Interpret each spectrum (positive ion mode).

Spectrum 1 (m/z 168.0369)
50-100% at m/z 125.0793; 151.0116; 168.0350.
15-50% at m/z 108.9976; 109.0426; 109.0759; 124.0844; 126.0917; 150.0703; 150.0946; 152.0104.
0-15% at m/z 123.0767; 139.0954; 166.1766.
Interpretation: Losses from the precursor: NH3 to 151.0116. RT = 10.2 min

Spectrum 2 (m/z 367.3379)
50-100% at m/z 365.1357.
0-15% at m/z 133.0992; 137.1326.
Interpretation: Composition C27H43+; not identified further. This scan alone may not settle the call. Much of the strong signal is not assigned to this ion. RT = 7.8 min

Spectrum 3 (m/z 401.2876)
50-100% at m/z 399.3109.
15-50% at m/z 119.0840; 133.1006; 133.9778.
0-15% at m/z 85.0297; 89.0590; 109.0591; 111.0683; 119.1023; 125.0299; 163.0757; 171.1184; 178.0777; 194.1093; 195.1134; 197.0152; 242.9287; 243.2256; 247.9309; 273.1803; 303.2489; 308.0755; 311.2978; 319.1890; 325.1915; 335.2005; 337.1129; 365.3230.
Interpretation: By mass alone: 133.1006 C10H13+, 89.0590 C4H9O2+. RT = 6.9 min

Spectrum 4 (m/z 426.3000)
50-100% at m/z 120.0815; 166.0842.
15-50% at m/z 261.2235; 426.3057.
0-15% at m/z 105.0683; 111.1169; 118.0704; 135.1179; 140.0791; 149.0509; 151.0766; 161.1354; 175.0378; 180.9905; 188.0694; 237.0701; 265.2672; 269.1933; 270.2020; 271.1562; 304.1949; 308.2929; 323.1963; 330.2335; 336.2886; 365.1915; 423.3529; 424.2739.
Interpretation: Composition C27H40NO3+; not identified further. RT = 6.8 min

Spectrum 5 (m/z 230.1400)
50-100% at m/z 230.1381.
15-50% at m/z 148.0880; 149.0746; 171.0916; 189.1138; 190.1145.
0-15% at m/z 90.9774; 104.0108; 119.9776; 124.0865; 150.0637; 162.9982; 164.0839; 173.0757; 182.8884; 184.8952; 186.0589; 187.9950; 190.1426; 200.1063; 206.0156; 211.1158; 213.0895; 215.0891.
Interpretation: By mass alone: 171.0916 C11H11N2+, 124.0865 C6H10N3+. RT = 9.9 min

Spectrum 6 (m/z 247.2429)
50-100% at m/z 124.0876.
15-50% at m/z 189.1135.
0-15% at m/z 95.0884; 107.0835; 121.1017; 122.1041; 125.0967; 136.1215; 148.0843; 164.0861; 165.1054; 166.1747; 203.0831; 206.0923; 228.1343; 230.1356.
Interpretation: Best ion formula, uncertain: C18H31+. This scan alone may not settle the call. Much of the strong signal is not assigned to this ion. RT = 7.7 min

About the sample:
Species: Homo sapiens
Acquired on: impact
Material: feces
Extract: ethanol-water (9:1)
Clinical group: healthy
Method: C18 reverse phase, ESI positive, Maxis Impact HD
Time: day 18
Study: Malawi Legume Study
Repository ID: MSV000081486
